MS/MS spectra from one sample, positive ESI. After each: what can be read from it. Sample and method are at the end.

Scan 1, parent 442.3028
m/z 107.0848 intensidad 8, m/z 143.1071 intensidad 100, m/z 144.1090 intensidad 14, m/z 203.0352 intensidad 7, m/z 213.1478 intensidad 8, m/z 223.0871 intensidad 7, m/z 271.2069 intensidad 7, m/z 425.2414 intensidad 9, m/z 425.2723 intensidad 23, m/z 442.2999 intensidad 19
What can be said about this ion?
Tentative composition C20H44NO9+. A better scan would help confirm this. RT = 4.2 min.
Peaks: 107.0848: C8H11+ | 143.1071: C8H15O2+ | 213.1478: C12H21O3+ | 425.2723: C20H41O9+ (loss of NH3) | 442.2999: C20H44NO9+ (precursor)
Structure candidates for C20H40O9 [M+NH4]+, most likely first: CCCCCC(=O)OCCOCCOCCOCCOCCOCCOCCO, p=39% | not listed, p=61%

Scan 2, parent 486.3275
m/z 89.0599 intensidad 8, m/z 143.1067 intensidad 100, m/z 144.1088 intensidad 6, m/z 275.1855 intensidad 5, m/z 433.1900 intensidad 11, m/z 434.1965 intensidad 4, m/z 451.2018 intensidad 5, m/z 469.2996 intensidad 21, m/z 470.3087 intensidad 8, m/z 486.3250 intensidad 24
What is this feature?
Tentative composition C22H48NO10+. This ion alone may not settle the call. RT = 4.3 min.
Peaks: 89.0599: C4H9O2+ | 143.1067: C8H15O2+ | 469.2996: C22H45O10+ (loss of NH3) | 486.3250: C22H48NO10+ (precursor)

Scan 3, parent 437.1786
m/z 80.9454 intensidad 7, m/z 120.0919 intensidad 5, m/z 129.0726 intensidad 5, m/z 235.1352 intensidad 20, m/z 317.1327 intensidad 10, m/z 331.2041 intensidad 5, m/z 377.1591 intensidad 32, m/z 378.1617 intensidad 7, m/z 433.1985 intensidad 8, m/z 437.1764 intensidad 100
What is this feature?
The ion is C20H30NaO9+. A better scan would help confirm this. RT = 4.3 min

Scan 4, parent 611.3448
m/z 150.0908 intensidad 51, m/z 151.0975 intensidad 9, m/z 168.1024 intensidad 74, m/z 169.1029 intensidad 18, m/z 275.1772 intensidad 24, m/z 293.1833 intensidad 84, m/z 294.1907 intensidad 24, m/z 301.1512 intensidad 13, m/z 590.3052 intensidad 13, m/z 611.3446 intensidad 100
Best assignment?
Ion C33H47N4O7+, likely [M+H]+ of C33H46N4O7; structure open. A better scan would help confirm this. RT = 4.3 min.
Peaks: 150.0908: C9H12NO+ | 151.0975: C7H11N4+ | 168.1024: C9H14NO2+ | 294.1907: C13H28NO6+ | 301.1512: C14H23NO6+• | 611.3446: C33H47N4O7+ (precursor)

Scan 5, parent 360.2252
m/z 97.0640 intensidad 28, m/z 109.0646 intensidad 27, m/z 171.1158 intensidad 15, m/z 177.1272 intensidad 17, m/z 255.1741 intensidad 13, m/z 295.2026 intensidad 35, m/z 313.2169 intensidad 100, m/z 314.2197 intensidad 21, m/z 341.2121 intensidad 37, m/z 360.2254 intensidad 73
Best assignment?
Low-mass fragments fit 171.1158 C13H15+, 109.0646 C7H9O+. RT = 4.3 min

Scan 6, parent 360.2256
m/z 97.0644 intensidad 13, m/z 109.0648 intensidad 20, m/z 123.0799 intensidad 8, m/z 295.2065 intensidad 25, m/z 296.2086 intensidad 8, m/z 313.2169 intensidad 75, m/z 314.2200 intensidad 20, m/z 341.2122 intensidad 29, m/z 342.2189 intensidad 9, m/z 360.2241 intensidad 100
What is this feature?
Low-mass fragments fit 123.0799 C8H11O+, 109.0648 C7H9O+, 97.0644 C6H9O+. RT = 4.3 min

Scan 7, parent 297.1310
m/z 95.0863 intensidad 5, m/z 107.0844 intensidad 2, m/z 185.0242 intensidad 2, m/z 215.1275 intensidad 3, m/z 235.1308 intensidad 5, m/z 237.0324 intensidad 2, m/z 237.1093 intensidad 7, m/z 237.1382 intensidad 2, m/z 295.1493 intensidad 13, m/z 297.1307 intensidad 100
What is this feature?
The ion is C13H22NaO6+. A better scan would help confirm this. RT = 4.3 min

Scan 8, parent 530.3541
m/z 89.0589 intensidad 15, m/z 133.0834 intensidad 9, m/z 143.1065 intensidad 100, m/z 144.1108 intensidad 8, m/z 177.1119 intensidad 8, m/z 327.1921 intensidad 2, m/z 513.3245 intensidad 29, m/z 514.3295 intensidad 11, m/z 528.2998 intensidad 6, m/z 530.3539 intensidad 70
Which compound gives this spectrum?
Ion C24H52NO11+, likely [M+NH4]+ of C24H48O11; structure open. A better scan would help confirm this. RT = 4.3 min.
Peaks: 89.0589: C4H9O2+ | 143.1065: C8H15O2+ | 177.1119: C8H17O4+ | 513.3245: C24H49O11+ (loss of NH3) | 530.3539: C24H52NO11+ (precursor)
Structure candidates for C24H48O11 [M+NH4]+, most likely first: CCCCCC(=O)OCCOCCOCCOCCOCCOCCOCCOCCOCCO, p=39% | CCC(C)CC(=O)OCCOCCOCCOCCOCCOCCOCCOCCOCCO (in silico), p=6% | not listed, p=55%

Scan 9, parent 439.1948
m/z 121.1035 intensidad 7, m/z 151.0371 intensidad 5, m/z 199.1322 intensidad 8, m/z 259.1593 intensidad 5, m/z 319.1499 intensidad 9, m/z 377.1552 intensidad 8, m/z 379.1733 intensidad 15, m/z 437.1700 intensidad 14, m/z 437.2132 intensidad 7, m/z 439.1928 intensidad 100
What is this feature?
Tentative composition C20H32NaO9+. A better scan would help confirm this. RT = 4.3 min

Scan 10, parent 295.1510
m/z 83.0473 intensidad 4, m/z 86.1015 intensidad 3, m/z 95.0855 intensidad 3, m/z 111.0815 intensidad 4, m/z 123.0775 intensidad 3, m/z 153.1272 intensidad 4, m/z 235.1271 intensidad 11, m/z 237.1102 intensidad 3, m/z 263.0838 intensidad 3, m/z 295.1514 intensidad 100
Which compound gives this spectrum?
Tentative composition C14H24NaO5+. RT = 4.3 min

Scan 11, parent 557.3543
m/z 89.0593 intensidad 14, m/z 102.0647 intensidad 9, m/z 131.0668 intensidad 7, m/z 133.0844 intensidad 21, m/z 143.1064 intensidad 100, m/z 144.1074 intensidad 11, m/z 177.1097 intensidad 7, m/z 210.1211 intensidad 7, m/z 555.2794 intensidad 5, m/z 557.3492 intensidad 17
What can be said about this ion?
The ion is C26H53O12+. A better scan would help confirm this. RT = 4.3 min.
Peaks: 89.0593: C4H9O2+ | 143.1064: C8H15O2+ | 557.3492: C26H53O12+ (precursor)

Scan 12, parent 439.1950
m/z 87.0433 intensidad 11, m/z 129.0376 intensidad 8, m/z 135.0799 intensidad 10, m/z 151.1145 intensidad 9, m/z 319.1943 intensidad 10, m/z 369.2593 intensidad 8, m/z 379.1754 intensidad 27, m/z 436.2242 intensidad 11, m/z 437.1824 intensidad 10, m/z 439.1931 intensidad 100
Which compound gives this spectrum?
Tentative composition C20H32NaO9+. A better scan would help confirm this. RT = 4.3 min

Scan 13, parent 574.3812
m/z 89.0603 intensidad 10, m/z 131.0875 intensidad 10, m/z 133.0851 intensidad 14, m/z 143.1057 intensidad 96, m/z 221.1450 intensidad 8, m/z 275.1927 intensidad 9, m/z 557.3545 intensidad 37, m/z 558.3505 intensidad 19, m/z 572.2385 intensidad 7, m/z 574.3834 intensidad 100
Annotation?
Precursor loses NH3 to 557.3545. RT = 4.3 min

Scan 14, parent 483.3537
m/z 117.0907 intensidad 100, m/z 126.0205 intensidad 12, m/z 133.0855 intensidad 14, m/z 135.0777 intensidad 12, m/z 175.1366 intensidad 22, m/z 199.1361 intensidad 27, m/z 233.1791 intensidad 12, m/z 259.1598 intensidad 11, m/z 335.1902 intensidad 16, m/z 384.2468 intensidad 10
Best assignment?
The ion is C24H51O9+. A better scan would help confirm this. RT = 4.4 min

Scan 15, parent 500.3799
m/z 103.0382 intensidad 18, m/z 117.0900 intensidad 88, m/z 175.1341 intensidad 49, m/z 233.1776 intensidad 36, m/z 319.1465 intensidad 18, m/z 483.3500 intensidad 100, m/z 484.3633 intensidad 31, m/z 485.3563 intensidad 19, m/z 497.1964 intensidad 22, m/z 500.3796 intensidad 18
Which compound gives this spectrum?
The ion is C24H54NO9+. A better scan would help confirm this. RT = 4.4 min.
Peaks: 103.0382: C4H7O3+ | 117.0900: C6H13O2+ | 175.1341: C12H17N+• | 233.1776: C15H23NO+• | 483.3500: C24H51O9+ (loss of NH3) | 500.3796: C24H54NO9+ (precursor)

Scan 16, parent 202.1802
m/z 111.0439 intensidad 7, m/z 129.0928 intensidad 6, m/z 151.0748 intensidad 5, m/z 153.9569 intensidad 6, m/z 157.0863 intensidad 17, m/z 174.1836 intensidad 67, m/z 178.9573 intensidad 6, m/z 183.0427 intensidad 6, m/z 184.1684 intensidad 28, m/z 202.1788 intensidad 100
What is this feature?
The ion is C11H24NO2+. A better scan would help confirm this. RT = 4.4 min

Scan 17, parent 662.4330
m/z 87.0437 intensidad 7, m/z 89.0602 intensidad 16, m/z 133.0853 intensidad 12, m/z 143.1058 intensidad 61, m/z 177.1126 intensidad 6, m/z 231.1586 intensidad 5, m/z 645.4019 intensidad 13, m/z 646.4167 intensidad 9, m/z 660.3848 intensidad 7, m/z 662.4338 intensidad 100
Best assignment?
The ion is C30H64NO14+. A better scan would help confirm this. RT = 4.4 min.
Peaks: 87.0437: C4H7O2+ | 89.0602: C4H9O2+ | 133.0853: C6H13O3+ | 143.1058: C8H15O2+ | 177.1126: C8H17O4+ | 231.1586: C12H23O4+ | 645.4019: C30H61O14+ (loss of NH3) | 662.4338: C30H64NO14+ (precursor)

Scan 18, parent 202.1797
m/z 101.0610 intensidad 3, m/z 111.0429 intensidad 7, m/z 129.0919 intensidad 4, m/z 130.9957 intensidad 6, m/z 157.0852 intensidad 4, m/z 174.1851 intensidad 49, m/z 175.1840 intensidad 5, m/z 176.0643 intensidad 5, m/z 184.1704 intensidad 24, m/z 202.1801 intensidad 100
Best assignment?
Ion C11H24NO2+, likely [M+H]+ of C11H23NO2; structure open. A better scan would help confirm this. RT = 4.4 min.
Peaks: 174.1851: C10H24NO+ (loss of CO) | 202.1801: C11H24NO2+ (precursor)

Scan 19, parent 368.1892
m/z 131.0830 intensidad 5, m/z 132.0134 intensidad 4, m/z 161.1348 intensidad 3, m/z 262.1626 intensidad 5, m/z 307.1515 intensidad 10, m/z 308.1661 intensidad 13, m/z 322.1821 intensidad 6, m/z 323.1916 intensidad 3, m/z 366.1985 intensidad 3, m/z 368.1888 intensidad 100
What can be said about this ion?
The ion is C19H30NO4S+. A better scan would help confirm this. RT = 4.4 min

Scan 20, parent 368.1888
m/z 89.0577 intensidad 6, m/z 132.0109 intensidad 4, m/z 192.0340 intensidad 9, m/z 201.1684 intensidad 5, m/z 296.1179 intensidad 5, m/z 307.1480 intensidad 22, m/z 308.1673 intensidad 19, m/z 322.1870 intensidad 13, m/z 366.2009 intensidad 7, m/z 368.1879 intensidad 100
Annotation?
The ion is C19H30NO4S+. A better scan would help confirm this. RT = 4.4 min

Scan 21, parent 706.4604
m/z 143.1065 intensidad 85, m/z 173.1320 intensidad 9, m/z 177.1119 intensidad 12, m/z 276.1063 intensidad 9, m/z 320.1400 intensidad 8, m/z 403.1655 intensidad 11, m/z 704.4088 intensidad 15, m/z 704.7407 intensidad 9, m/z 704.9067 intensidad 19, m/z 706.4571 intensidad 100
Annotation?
Tentative composition C32H68NO15+. A better scan would help confirm this. RT = 4.4 min.
Peaks: 143.1065: C8H15O2+ | 173.1320: C13H17+ | 177.1119: C8H17O4+ | 276.1063: C11H18NO7+ | 706.4571: C32H68NO15+ (precursor)

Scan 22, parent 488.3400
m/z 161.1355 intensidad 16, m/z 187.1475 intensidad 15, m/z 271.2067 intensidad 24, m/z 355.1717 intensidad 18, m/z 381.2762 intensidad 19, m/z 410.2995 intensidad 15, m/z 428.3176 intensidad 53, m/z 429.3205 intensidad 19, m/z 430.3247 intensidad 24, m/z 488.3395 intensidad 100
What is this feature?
Precursor loses C2H4O2 to 428.3176. RT = 4.4 min

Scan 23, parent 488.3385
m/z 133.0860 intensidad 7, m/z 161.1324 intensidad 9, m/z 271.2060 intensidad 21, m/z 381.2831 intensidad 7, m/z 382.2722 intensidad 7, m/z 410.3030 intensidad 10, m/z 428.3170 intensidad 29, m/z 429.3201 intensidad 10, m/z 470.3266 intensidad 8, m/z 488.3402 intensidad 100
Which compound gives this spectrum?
Precursor loses H2O to 470.3266, C2H4O2 to 428.3170. Low-mass fragments fit 161.1324 C12H17+, 133.0860 C6H13O3+. Often a marker: 133.0860 (polyethylene glycol unit); isomers are possible. RT = 4.4 min

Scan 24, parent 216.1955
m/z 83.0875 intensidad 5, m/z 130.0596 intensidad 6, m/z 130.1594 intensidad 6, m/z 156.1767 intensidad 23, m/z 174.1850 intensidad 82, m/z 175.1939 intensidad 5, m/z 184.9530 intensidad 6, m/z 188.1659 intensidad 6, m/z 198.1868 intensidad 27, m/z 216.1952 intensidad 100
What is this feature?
Ion C12H26NO2+, likely [M+H]+ of C12H25NO2; structure open. A better scan would help confirm this. RT = 4.5 min.
Peaks: 130.1594: C8H20N+ (loss of C4H6O2) | 174.1850: C10H24NO+ (loss of C2H2O) | 216.1952: C12H26NO2+ (precursor)
Structure candidates for C12H25NO2 [M+H]+, most likely first: CC(=O)NCCCCCCCCCCO (in silico), p=9% | CCCCCCCCN(CCO)C(C)=O (in silico), p=5% | not listed, p=86%

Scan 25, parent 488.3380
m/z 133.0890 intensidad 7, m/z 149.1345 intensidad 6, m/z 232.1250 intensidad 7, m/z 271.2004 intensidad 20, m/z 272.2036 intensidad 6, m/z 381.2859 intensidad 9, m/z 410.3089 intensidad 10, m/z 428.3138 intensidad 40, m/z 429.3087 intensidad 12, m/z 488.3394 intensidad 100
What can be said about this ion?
No annotation. RT = 4.5 min

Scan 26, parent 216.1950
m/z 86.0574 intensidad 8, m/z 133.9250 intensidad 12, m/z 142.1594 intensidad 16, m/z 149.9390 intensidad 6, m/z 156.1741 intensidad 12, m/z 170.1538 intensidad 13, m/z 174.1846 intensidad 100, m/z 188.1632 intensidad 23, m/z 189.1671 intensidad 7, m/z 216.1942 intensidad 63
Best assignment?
The ion is C12H26NO2+. A better scan would help confirm this. RT = 4.5 min.
Peaks: 142.1594: C9H20N+ (loss of C3H6O2) | 156.1741: C10H22N+ (loss of C2H4O2) | 170.1538: C10H20NO+ (loss of C2H6O) | 174.1846: C10H24NO+ (loss of C2H2O) | 188.1632: C10H22NO2+ (loss of C2H4) | 216.1942: C12H26NO2+ (precursor)

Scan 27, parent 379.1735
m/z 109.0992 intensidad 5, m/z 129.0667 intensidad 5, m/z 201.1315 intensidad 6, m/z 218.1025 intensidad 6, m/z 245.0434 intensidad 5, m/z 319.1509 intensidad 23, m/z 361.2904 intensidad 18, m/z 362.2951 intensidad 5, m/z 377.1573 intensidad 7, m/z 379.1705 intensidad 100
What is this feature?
The ion is C18H28NaO7+. A better scan would help confirm this. RT = 4.5 min

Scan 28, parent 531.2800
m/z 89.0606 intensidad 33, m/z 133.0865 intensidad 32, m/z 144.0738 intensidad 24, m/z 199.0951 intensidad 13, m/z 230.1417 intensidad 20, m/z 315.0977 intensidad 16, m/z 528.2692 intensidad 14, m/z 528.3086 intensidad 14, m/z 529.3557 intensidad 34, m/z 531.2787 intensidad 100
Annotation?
Tentative composition C26H43O11+. Some main peaks are unassigned, so the spectrum may be mixed. RT = 4.5 min

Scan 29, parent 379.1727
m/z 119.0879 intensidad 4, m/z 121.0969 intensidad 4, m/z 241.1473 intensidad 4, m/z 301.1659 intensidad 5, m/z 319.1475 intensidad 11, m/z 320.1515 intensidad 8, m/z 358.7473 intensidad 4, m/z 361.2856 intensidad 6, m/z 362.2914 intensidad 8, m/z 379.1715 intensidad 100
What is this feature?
The ion is C18H28NaO7+. A better scan would help confirm this. RT = 4.5 min

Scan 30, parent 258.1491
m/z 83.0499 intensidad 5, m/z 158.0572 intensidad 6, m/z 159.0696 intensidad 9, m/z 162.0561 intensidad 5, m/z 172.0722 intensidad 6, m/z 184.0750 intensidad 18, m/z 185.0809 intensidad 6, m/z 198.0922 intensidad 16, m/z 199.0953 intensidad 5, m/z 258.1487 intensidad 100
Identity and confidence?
Unknown. RT = 4.5 min

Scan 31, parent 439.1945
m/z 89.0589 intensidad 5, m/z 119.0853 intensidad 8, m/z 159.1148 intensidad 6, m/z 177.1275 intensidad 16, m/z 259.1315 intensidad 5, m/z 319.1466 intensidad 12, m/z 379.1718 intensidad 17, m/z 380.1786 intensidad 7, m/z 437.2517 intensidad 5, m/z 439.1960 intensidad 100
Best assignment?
Precursor loses C2H4O2 to 379.1718, C6H12O6 to 259.1315. Low-mass fragments fit 119.0853 C9H11+, 89.0589 C4H9O2+. Often a marker: 89.0589 (polyethylene glycol unit); isomers are possible. RT = 4.6 min

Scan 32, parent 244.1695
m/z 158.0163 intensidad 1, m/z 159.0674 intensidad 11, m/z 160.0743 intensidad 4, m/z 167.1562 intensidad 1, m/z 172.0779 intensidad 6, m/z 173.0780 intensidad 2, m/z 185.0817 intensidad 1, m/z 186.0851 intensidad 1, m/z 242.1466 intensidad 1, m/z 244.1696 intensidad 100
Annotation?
Ion C16H22NO+, likely [M+H]+ of C16H21NO; structure open. A better scan would help confirm this. RT = 4.6 min.
Peaks: 159.0674: C10H9NO+• | 160.0743: C10H10NO+ (loss of C6H12) | 244.1696: C16H22NO+ (precursor)
Structure candidates for C16H21NO [M+H]+, most likely first: HHQ, CCCCCCCc1cc(=O)c2ccccc2[nH]1, p=25% | 2-(5-methylhexyl)-1H-quinolin-4-one, CC(C)CCCCc1cc(=O)c2ccccc2[nH]1, p=18% | not listed, p=57%

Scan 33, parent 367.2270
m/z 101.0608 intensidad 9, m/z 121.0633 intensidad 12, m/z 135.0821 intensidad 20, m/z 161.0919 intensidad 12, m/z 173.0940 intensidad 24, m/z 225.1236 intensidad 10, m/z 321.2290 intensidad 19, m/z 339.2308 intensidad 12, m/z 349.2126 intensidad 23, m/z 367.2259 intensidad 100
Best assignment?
Tentative composition C24H31O3+. RT = 4.6 min

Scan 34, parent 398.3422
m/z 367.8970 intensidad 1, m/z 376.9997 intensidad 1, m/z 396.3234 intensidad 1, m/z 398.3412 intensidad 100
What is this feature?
Tentative composition C27H44NO+. RT = 4.6 min

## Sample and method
Species: Homo sapiens
Mass spectrometer: maXis
Study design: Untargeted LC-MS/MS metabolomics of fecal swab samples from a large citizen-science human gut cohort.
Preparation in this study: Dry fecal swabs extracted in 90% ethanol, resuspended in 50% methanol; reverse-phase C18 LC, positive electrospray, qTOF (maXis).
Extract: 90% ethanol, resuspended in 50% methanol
Clinical group: unhealthy (not otherwise specified)
Material: feces
Dataset: AmericanGut3K dataset
MassIVE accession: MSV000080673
